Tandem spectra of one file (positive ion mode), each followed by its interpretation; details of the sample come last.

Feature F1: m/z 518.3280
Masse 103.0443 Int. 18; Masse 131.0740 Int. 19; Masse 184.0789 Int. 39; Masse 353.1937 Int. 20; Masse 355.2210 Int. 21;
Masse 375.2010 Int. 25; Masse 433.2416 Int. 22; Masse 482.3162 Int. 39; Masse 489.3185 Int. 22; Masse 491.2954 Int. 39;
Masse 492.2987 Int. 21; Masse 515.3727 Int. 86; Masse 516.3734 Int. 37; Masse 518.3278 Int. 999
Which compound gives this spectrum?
Tentative composition C26H49NO7P+. A better scan would help confirm this. Retention 7.1 min.

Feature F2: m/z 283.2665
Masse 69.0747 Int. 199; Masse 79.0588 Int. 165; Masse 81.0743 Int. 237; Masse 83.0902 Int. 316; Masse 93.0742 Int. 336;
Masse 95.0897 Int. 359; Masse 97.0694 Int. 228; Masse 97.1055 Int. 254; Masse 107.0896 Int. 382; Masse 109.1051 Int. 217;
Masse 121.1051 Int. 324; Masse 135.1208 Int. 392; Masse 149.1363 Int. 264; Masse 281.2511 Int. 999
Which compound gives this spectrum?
Tentative composition C18H35O2+. Some main peaks are unassigned, so the spectrum may be mixed. Retention 7.2 min.

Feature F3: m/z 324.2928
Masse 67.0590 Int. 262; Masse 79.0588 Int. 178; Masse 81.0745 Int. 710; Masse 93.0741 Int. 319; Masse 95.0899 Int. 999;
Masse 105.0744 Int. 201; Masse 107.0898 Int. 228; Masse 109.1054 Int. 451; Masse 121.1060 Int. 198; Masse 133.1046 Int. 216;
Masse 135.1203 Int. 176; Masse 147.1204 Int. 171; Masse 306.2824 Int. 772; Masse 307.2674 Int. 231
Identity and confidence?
Neutral losses: NH3 to 307.2674, H2O to 306.2824. Tentative composition C20H38NO2+. A better scan would help confirm this. Some main peaks are unassigned, so the spectrum may be mixed. Retention 7.2 min.

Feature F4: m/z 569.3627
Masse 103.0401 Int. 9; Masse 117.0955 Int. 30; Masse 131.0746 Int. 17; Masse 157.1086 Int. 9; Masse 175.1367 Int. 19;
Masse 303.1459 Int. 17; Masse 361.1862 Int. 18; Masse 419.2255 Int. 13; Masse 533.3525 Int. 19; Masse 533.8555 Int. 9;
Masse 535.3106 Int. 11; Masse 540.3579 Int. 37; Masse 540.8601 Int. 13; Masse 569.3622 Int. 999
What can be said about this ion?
Formula: undetermined. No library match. Retention 7.3 min.

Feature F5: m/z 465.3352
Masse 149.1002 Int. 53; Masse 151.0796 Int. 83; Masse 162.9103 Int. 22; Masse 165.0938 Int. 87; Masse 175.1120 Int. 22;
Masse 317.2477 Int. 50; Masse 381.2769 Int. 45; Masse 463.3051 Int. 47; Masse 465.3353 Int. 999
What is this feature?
Tentative composition C29H46NaO3+. Another ion of the same compound would help confirm this. Retention 7.3 min.

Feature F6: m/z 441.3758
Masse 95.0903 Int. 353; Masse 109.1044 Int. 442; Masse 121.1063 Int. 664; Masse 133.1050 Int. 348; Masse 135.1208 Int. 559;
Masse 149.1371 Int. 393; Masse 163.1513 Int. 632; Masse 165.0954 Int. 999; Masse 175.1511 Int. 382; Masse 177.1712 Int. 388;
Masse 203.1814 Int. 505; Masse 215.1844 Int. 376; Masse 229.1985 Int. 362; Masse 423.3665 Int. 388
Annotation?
Neutral losses: H2O to 423.3665. The ion is C30H49O2+. A better scan would help confirm this. Some main peaks are unassigned, so the spectrum may be mixed. Retention 7.6 min.

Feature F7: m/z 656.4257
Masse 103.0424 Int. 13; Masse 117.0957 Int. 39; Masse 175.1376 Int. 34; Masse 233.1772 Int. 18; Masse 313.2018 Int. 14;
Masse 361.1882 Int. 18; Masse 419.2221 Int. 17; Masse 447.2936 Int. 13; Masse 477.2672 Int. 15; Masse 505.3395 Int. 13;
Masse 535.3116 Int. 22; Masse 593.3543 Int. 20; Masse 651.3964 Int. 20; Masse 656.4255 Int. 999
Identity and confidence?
Formula: undetermined. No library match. Retention 7.9 min.

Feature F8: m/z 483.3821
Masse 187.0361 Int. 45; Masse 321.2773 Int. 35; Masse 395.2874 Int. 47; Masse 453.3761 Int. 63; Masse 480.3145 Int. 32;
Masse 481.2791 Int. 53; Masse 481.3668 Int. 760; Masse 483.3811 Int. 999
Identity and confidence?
Tentative composition C30H52NaO3+. A better scan would help confirm this. Retention 8.2 min.

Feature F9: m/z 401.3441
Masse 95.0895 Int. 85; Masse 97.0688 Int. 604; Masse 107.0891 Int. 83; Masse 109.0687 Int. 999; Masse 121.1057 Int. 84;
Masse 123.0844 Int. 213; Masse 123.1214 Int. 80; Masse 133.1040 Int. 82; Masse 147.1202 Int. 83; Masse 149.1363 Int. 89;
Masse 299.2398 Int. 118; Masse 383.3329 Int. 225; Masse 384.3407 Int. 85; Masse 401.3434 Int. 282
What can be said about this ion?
Neutral losses: H2O to 383.3329. Fragment formulas: 383.3329 C27H43O+, 299.2398 C21H31O+. Ion C27H45O2+, likely [M+H]+ of C27H44O2; structure open. Some main peaks are unassigned, so the spectrum may be mixed. Retention 8.2 min.

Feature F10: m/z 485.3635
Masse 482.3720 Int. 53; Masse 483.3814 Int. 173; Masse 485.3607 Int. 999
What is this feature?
The ion is C29H50NaO4+. Another ion of the same compound would help confirm this. Retention 8.4 min.

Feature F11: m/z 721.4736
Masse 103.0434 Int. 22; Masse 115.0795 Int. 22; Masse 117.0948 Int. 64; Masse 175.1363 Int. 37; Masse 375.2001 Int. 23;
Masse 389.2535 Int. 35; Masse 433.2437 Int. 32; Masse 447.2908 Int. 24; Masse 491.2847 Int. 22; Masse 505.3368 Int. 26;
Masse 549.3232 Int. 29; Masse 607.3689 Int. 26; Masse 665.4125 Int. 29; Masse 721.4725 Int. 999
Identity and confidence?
Neutral losses: C4H8 to 665.4125. Formula: undetermined. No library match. Retention 8.5 min.

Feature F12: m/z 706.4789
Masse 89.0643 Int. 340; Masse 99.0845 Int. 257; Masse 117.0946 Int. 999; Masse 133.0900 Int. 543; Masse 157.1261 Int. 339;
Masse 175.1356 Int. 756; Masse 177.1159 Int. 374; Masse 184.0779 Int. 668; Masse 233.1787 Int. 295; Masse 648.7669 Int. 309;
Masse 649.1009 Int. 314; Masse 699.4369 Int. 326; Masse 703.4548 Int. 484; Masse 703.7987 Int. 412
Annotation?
Tentative composition C36H68NO12+. The call may need more than this one scan. Retention 9.0 min.

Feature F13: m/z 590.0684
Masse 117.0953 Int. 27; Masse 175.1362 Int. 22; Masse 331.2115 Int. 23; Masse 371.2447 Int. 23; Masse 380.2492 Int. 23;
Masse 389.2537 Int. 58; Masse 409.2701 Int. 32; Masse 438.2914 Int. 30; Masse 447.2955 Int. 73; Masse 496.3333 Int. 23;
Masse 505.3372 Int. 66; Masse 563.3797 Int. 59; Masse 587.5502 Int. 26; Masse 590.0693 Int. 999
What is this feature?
Reads as inorganic or metal-containing ion. A better scan would help confirm this. Estimated probability 0.78. Retention 10.0 min.

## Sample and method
Organism or sample type: Mus musculus
MS platform: impact
Method: LC-MS C18 positive ESI, maXis Impact
Material: feces
Time: day 21 post-infection
Health: Chagas disease (infected)
Treatment: Trypanosoma cruzi infection (CL+Luc)
Latitude and longitude as deposited: 32.84 N, 117.26 W
Infection phase: post
Extract: 50% methanol
